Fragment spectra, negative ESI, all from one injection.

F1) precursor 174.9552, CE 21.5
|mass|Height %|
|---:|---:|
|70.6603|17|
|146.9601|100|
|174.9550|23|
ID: Likely inorganic or metal-containing ion. This scan alone may not settle the call. Observed at 10.4 min.

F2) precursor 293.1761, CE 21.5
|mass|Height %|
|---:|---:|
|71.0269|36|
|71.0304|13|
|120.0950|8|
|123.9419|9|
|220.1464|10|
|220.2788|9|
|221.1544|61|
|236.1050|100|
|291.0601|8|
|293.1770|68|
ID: Likely formula C17H26O4 ([M-H]-, ion C17H25O4-). Observed at 10.6 min.
Peak assignments: 293.1770: C17H25O4- precursor; 236.1050: C13H16O4-•; 221.1544: C14H21O2-; 220.1464: C14H20O2-•

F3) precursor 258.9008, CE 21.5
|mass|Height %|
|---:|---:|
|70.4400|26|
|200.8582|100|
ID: Likely inorganic or metal-containing ion. This scan alone may not settle the call. Observed at 10.7 min.

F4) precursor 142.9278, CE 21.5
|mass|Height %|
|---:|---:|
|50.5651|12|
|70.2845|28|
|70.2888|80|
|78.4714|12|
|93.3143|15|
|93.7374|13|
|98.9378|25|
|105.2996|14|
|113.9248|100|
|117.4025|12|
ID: Likely inorganic or metal-containing ion. This scan alone may not settle the call. Observed at 10.5 min.

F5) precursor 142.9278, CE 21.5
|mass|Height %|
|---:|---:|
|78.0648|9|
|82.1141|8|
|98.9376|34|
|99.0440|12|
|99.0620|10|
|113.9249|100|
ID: Likely inorganic or metal-containing ion. Observed at 10.6 min.

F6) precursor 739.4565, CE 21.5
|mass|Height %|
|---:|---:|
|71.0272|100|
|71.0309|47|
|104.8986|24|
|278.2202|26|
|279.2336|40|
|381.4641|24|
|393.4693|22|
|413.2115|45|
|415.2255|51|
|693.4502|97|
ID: Tentative composition C40H68O10P-. Observed at 10.7 min.

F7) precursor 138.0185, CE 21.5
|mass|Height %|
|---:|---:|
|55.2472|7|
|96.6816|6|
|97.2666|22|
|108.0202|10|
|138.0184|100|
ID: Likely inorganic or metal-containing ion. This scan alone may not settle the call. Observed at 10.5 min.

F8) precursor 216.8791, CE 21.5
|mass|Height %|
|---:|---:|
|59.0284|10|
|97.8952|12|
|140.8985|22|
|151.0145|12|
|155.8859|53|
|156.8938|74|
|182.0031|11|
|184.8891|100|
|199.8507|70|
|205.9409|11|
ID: Likely inorganic or metal-containing ion. The spectrum may be mixed. Observed at 10.6 min.

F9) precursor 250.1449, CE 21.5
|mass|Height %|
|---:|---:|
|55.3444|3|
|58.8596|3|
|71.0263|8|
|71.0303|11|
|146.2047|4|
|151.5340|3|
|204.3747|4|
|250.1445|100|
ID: Likely inorganic or metal-containing ion. This scan alone may not settle the call. Observed at 10.5 min.

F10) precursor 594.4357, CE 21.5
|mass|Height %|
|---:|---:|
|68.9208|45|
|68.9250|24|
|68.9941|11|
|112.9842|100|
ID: Tentative composition C32H61NNaO7-. This ion alone may not settle the call. Observed at 10.3 min.

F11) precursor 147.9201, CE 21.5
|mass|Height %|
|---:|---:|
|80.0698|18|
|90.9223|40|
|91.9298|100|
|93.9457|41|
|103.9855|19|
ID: Likely inorganic or metal-containing ion. Observed at 10.3 min.

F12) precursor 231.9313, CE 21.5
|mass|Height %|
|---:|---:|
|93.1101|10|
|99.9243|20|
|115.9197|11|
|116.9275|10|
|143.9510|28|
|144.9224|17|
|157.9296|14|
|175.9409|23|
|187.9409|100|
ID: Likely inorganic or metal-containing ion. Observed at 10.6 min.

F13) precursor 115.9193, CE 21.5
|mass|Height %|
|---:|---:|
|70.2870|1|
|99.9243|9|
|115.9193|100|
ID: Likely inorganic or metal-containing ion. This scan alone may not settle the call. Observed at 10.6 min.

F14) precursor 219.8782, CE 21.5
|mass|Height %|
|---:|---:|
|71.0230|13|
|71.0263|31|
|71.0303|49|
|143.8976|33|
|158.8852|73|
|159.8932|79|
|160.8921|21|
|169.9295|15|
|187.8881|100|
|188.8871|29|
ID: Likely inorganic or metal-containing ion. Observed at 10.4 min.

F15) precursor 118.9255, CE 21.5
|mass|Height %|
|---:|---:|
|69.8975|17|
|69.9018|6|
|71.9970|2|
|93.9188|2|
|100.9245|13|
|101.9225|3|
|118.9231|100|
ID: Likely inorganic or metal-containing ion. The spectrum may be mixed. Observed at 10.7 min.

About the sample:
Source: Solanum lycopersicum
Acquired on: Thermo Q Exactive Plus Orbitrap
Preparation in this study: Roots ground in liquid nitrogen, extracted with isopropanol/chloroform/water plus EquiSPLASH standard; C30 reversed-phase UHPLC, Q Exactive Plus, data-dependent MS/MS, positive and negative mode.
Strain: Moneymaker
Method: C30 reversed phase, negative mode
Extract: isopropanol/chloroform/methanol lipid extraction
Material: roots
Treatment: control (no waterlogging)
Data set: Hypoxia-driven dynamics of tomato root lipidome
